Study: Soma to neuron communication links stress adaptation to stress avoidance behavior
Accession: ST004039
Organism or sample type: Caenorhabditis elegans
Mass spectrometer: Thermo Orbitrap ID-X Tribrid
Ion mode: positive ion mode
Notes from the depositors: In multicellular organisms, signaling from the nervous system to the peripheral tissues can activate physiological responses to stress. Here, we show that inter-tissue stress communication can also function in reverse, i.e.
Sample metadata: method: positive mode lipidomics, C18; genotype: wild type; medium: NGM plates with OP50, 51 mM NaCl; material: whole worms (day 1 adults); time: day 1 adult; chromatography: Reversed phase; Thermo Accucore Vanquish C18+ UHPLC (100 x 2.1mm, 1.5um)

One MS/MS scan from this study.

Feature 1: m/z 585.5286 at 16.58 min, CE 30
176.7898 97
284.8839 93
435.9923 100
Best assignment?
Best ion formula, uncertain: C35H70NO5+. The selected precursor is its M+1 isotope peak.
